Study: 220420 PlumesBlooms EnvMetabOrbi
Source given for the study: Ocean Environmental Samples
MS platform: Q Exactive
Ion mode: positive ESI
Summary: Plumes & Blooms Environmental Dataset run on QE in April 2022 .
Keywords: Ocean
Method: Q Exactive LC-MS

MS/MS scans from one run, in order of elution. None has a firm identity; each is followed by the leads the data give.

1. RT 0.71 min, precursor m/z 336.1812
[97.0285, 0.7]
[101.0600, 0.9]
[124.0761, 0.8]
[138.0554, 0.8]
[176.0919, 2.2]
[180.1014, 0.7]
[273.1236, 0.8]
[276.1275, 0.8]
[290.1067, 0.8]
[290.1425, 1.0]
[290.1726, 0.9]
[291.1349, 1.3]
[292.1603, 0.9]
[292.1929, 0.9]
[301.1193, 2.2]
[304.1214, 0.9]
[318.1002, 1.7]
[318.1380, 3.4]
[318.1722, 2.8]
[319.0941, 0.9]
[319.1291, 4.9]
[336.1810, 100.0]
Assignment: Best ion formula, uncertain: C18H26NO5+. This scan alone may not settle the call.

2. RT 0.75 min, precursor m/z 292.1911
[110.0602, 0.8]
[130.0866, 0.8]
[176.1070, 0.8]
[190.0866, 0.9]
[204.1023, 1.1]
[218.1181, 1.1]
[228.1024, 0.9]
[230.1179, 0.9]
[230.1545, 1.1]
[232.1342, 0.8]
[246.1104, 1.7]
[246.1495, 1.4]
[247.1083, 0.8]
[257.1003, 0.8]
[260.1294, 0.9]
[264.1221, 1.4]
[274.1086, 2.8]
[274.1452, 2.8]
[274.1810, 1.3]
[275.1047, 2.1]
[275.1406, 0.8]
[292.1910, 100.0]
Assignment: Best ion formula, uncertain: C17H26NO3+. (p = 0.54).
Annotated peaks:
  m/z 110.0602 C6H8NO+
  m/z 130.0866 C6H12NO2+
  m/z 176.1070 C11H14NO+
  m/z 190.0866 C11H12NO2+
  m/z 204.1023 C12H14NO2+
  m/z 218.1181 C13H16NO2+
  m/z 230.1179 C14H16NO2+
  m/z 230.1545 C15H20NO+
  m/z 232.1342 C14H18NO2+
  m/z 246.1495 C15H20NO2+
  m/z 274.1810 C17H24NO2+
  m/z 292.1910 C17H26NO3+ (precursor)

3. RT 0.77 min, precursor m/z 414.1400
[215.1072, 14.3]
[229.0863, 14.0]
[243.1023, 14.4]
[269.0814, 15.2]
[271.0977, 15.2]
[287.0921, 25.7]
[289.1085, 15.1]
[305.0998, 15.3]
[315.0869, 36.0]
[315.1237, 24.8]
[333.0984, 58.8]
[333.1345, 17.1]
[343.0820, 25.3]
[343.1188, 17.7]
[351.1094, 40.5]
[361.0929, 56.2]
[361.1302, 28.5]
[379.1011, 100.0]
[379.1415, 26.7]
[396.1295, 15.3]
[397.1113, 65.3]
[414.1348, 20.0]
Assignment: C18H24NO10+; most likely C18H20O10 as [M+NH4]+. No structure assigned.

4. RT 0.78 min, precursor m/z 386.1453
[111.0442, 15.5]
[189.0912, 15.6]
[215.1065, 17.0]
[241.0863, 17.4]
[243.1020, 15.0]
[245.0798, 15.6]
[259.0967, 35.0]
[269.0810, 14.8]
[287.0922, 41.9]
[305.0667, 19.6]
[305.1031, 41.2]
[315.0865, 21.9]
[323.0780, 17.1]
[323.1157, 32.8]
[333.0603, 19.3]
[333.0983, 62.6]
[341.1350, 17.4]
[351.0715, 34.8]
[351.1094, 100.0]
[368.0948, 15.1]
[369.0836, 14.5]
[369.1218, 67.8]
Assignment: Neutral losses: H2O + NH3 to 351.1094. By mass alone: 111.0442 C6H7O2+.

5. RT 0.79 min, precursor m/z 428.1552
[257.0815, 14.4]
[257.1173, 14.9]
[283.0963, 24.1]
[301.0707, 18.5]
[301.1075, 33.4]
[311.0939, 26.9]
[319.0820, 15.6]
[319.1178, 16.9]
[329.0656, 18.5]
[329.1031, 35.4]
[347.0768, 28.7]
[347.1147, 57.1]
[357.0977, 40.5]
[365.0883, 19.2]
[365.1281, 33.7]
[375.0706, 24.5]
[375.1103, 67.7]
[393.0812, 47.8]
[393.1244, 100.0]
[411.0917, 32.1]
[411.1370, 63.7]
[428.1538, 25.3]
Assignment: C19H26NO10+; most likely C19H22O10 as [M+NH4]+. No structure assigned.

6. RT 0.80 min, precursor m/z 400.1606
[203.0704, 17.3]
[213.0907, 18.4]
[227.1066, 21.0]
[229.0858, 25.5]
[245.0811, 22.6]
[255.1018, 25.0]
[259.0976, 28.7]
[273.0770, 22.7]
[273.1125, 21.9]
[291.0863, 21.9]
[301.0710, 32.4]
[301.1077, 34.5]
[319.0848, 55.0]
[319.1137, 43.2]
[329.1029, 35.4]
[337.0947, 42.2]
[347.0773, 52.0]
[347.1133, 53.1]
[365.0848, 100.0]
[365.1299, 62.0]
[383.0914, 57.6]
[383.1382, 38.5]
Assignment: No annotation.

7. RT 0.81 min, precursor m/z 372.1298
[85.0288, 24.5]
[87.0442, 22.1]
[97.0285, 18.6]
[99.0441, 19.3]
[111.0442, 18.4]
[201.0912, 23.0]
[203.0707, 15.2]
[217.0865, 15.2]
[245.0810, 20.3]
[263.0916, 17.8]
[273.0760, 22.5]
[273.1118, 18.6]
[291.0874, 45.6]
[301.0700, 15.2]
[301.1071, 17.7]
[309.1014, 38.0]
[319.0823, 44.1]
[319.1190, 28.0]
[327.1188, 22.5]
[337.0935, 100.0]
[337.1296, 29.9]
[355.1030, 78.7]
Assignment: The ion is C16H22NO9+. (p = 1.00).
Annotated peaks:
  m/z 85.0288 C4H5O2+
  m/z 87.0442 C4H7O2+
  m/z 97.0285 C5H5O2+
  m/z 99.0441 C5H7O2+
  m/z 111.0442 C6H7O2+
  m/z 201.0912 C13H13O2+
  m/z 203.0707 C12H11O3+
  m/z 217.0865 C13H13O3+
  m/z 245.0810 C14H13O4+
  m/z 263.0916 C14H15O5+
  m/z 273.0760 C15H13O5+
  m/z 291.0874 C15H15O6+
  m/z 319.0823 C16H15O7+
  m/z 355.1030 C16H19O9+

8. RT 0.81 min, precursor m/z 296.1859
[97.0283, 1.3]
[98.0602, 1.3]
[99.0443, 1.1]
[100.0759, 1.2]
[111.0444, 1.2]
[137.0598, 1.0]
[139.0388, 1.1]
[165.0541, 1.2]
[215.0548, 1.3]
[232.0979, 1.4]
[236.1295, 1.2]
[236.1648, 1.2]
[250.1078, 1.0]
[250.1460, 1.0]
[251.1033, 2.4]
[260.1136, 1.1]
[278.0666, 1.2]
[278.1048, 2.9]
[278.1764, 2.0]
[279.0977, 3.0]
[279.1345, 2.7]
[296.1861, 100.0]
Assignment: Best ion formula, uncertain: C16H26NO4+. (p = 0.69).
Annotated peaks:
  m/z 97.0283 C5H5O2+
  m/z 98.0602 C5H8NO+
  m/z 99.0443 C5H7O2+
  m/z 100.0759 C5H10NO+
  m/z 111.0444 C6H7O2+
  m/z 137.0598 C8H9O2+
  m/z 139.0388 C7H7O3+
  m/z 165.0541 C9H9O3+
  m/z 236.1648 C14H22NO2+
  m/z 278.1764 C16H24NO3+
  m/z 296.1861 C16H26NO4+ (precursor)

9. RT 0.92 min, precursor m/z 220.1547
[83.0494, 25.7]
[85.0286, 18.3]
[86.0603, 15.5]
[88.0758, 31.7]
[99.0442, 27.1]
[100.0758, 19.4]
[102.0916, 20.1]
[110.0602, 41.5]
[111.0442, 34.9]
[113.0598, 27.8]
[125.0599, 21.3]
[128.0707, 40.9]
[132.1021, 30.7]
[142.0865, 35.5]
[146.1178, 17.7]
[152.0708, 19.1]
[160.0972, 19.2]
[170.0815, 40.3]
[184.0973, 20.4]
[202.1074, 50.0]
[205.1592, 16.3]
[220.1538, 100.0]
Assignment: C10H22NO4+; most likely C10H21NO4 as [M+H]+. No structure assigned. (p = 0.78).
Annotated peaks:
  m/z 83.0494 C5H7O+
  m/z 85.0286 C4H5O2+
  m/z 86.0603 C4H8NO+
  m/z 88.0758 C4H10NO+
  m/z 99.0442 C5H7O2+
  m/z 100.0758 C5H10NO+
  m/z 102.0916 C5H12NO+
  m/z 110.0602 C6H8NO+
  m/z 111.0442 C6H7O2+
  m/z 113.0598 C6H9O2+
  m/z 125.0599 C7H9O2+
  m/z 132.1021 C6H14NO2+
  m/z 142.0865 C7H12NO2+
  m/z 146.1178 C7H16NO2+
  m/z 160.0972 C7H14NO3+
  m/z 220.1538 C10H22NO4+ (precursor)

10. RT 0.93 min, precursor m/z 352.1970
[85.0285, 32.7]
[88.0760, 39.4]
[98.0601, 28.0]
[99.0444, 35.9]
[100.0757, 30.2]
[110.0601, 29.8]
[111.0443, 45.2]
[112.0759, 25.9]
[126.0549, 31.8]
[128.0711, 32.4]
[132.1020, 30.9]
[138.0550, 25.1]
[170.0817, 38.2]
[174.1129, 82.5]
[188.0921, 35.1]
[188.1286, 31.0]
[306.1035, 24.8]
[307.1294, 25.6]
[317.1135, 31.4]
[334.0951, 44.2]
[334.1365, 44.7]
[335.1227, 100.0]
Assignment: C15H30NO8+; most likely C15H29NO8 as [M+H]+. No structure assigned. This scan alone may not settle the call. (p = 0.91).
Annotated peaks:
  m/z 85.0285 C4H5O2+
  m/z 88.0760 C4H10NO+
  m/z 98.0601 C5H8NO+
  m/z 99.0444 C5H7O2+
  m/z 100.0757 C5H10NO+
  m/z 110.0601 C6H8NO+
  m/z 111.0443 C6H7O2+
  m/z 112.0759 C6H10NO+
  m/z 126.0549 C6H8NO2+
  m/z 128.0711 C6H10NO2+
  m/z 132.1020 C6H14NO2+
  m/z 138.0550 C7H8NO2+
  m/z 170.0817 C8H12NO3+
  m/z 174.1129 C8H16NO3+
  m/z 188.0921 C8H14NO4+
  m/z 188.1286 C9H18NO3+

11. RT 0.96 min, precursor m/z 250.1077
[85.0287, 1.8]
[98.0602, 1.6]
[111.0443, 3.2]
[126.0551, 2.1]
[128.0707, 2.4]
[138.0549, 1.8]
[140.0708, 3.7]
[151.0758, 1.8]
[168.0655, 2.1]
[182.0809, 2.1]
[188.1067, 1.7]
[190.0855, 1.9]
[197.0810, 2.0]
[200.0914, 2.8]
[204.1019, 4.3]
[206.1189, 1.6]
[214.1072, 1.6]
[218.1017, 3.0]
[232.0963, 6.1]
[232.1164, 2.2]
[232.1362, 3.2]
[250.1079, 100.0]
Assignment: Best ion formula, uncertain: C13H16NO4+. (p = 0.88).
Annotated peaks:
  m/z 85.0287 C4H5O2+
  m/z 98.0602 C5H8NO+
  m/z 111.0443 C6H7O2+
  m/z 126.0551 C6H8NO2+
  m/z 128.0707 C6H10NO2+
  m/z 138.0549 C7H8NO2+
  m/z 140.0708 C7H10NO2+
  m/z 151.0758 C9H11O2+
  m/z 168.0655 C8H10NO3+
  m/z 182.0809 C9H12NO3+
  m/z 188.1067 C12H14NO+
  m/z 197.0810 C10H13O4+
  m/z 200.0914 C9H14NO4+
  m/z 204.1019 C12H14NO2+
  m/z 232.0963 C13H14NO3+
  m/z 250.1079 C13H16NO4+ (precursor)

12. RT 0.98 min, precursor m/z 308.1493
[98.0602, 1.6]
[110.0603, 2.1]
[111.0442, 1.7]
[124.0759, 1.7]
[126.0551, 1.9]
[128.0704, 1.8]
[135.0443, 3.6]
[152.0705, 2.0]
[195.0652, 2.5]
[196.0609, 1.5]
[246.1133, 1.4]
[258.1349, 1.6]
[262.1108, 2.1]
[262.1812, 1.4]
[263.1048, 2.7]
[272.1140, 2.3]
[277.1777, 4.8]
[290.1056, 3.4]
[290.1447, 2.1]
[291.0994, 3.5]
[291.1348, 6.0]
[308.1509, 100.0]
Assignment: Best ion formula, uncertain: C16H22NO5+. This spectrum alone may not be enough to confirm it. (p = 0.75).
Annotated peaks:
  m/z 111.0442 C6H7O2+
  m/z 135.0443 C8H7O2+
  m/z 152.0705 C8H10NO2+
  m/z 195.0652 C10H11O4+
  m/z 196.0609 C9H10NO4+
  m/z 246.1133 C14H16NO3+
  m/z 258.1349 C12H20NO5+
  m/z 308.1509 C16H22NO5+ (precursor)

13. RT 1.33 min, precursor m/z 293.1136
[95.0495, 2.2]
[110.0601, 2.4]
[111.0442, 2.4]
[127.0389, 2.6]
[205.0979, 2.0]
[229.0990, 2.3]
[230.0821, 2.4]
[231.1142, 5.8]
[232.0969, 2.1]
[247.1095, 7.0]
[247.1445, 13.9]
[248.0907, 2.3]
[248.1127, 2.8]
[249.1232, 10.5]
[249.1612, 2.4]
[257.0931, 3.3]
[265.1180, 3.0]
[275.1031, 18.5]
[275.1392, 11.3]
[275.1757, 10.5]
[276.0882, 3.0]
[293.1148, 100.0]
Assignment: The ion is C14H17N2O5+.

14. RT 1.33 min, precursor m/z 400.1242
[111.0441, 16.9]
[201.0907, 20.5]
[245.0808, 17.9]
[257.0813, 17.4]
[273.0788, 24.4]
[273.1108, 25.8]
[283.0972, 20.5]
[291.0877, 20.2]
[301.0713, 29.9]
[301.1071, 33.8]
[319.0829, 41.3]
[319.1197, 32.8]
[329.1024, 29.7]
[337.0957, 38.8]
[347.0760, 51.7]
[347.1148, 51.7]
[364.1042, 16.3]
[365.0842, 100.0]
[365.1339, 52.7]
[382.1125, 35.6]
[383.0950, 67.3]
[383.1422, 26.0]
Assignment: Best ion formula, uncertain: C17H22NO10+.

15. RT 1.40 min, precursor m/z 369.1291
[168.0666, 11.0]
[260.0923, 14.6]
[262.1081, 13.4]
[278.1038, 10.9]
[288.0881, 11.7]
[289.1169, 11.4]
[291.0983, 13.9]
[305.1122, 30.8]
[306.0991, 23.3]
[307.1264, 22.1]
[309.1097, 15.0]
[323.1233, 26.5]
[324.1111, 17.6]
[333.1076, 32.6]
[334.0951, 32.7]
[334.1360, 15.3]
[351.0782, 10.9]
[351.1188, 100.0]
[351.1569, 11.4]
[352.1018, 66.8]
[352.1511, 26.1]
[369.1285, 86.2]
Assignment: Neutral losses: NH3 to 352.1018, H2O to 351.1188, 2 H2O to 333.1076, CH2O2 + H2O to 305.1122.

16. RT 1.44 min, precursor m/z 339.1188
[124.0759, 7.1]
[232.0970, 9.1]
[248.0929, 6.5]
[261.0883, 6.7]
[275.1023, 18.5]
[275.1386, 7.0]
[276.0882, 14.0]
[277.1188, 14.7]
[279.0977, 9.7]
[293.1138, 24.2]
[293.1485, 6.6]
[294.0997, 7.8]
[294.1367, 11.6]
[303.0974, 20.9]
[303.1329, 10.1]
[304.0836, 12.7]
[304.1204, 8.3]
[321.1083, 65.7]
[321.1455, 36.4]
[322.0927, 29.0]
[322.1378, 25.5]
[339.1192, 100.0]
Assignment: C15H19N2O7+; most likely C15H18N2O7 as [M+H]+. No structure assigned. (p = 0.86).
Annotated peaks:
  m/z 124.0759 C7H10NO+
  m/z 232.0970 C13H14NO3+
  m/z 248.0929 C13H14NO4+
  m/z 261.0883 C13H13N2O4+
  m/z 275.1023 C14H15N2O4+
  m/z 277.1188 C14H17N2O4+
  m/z 279.0977 C13H15N2O5+
  m/z 293.1138 C14H17N2O5+
  m/z 303.0974 C15H15N2O5+
  m/z 321.1083 C15H17N2O6+
  m/z 322.0927 C15H16NO7+
  m/z 339.1192 C15H19N2O7+ (precursor)

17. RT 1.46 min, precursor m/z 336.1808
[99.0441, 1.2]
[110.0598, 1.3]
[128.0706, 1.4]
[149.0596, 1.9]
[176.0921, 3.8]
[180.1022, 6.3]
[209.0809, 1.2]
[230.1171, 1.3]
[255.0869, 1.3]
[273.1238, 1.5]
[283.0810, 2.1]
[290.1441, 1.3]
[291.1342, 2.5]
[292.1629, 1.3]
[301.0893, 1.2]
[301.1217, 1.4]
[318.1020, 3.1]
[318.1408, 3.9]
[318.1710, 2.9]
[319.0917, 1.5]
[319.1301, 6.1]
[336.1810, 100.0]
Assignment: Best ion formula, uncertain: C18H26NO5+. This scan alone may not settle the call. (p = 0.80).
Annotated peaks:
  m/z 99.0441 C5H7O2+
  m/z 110.0598 C6H8NO+
  m/z 128.0706 C6H10NO2+
  m/z 149.0596 C9H9O2+
  m/z 176.0921 C7H14NO4+
  m/z 180.1022 C10H14NO2+
  m/z 209.0809 C11H13O4+
  m/z 230.1171 C14H16NO2+
  m/z 318.1710 C18H24NO4+
  m/z 336.1810 C18H26NO5+ (precursor)

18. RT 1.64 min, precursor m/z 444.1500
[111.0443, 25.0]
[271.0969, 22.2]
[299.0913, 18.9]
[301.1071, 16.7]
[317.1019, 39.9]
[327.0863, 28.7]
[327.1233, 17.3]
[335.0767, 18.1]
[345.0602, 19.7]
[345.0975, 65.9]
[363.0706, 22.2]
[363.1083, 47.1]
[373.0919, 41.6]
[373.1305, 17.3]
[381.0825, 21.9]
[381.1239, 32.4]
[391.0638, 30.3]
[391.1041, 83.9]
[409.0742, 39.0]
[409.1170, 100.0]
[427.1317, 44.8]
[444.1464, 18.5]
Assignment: C19H26NO11+; most likely C19H22O11 as [M+NH4]+. No structure assigned. (p = 0.91).
Annotated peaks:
  m/z 111.0443 C6H7O2+
  m/z 271.0969 C16H15O4+
  m/z 299.0913 C17H15O5+
  m/z 301.1071 C17H17O5+
  m/z 317.1019 C17H17O6+
  m/z 327.0863 C18H15O6+
  m/z 335.0767 C16H15O8+
  m/z 345.0602 C17H13O8+
  m/z 345.0975 C18H17O7+
  m/z 363.0706 C17H15O9+
  m/z 363.1083 C18H19O8+
  m/z 373.0919 C19H17O8+
  m/z 381.0825 C17H17O10+
  m/z 391.1041 C19H19O9+
  m/z 444.1464 C19H26NO11+ (precursor)

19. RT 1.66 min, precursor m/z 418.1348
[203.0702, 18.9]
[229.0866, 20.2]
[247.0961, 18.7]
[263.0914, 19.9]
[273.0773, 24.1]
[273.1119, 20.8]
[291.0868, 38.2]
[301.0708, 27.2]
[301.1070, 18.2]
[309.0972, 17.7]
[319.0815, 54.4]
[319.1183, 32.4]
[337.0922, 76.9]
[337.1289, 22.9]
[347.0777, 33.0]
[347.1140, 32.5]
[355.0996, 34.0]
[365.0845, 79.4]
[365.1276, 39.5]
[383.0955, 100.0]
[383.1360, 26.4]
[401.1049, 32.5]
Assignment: Best ion formula, uncertain: C17H24NO11+. (p = 0.85).
Annotated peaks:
  m/z 203.0702 C12H11O3+
  m/z 229.0866 C14H13O3+
  m/z 247.0961 C14H15O4+
  m/z 263.0914 C14H15O5+
  m/z 273.1119 C16H17O4+
  m/z 291.0868 C15H15O6+
  m/z 301.0708 C16H13O6+
  m/z 309.0972 C15H17O7+
  m/z 319.0815 C16H15O7+
  m/z 337.0922 C16H17O8+
  m/z 347.0777 C17H15O8+

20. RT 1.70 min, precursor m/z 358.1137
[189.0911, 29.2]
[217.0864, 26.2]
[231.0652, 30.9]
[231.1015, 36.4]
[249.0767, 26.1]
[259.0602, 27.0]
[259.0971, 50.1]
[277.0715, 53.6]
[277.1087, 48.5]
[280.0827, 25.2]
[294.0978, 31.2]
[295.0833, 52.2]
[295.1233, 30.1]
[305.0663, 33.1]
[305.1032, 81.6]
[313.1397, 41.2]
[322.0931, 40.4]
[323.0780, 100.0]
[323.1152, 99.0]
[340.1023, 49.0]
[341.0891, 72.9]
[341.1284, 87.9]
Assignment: Best ion formula, uncertain: C15H20NO9+.

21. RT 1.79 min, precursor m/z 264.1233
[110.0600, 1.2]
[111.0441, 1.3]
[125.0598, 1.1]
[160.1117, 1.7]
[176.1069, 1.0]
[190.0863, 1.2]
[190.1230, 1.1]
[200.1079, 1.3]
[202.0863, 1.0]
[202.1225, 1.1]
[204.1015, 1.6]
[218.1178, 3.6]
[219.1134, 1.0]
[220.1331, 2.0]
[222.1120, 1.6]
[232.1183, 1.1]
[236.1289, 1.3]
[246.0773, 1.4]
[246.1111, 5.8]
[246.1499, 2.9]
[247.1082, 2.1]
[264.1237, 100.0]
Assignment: The ion is C14H18NO4+. (p = 1.00).
Annotated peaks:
  m/z 110.0600 C6H8NO+
  m/z 111.0441 C6H7O2+
  m/z 125.0598 C7H9O2+
  m/z 160.1117 C11H14N+
  m/z 176.1069 C11H14NO+
  m/z 190.0863 C11H12NO2+
  m/z 190.1230 C12H16NO+
  m/z 200.1079 C13H14NO+
  m/z 202.0863 C12H12NO2+
  m/z 202.1225 C13H16NO+
  m/z 204.1015 C12H14NO2+
  m/z 218.1178 C13H16NO2+
  m/z 220.1331 C13H18NO2+
  m/z 222.1120 C12H16NO3+
  m/z 236.1289 C13H18NO3+
  m/z 264.1237 C14H18NO4+ (precursor)

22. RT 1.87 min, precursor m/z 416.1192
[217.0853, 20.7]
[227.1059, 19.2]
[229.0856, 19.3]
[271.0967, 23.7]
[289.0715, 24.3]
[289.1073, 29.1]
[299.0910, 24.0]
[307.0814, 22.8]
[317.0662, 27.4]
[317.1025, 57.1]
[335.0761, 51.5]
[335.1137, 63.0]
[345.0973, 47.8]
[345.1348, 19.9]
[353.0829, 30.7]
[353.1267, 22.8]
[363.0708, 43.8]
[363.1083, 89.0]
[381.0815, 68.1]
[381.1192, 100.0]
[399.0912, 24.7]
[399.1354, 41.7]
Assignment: C17H22NO11+; most likely C17H18O11 as [M+NH4]+. No structure assigned.
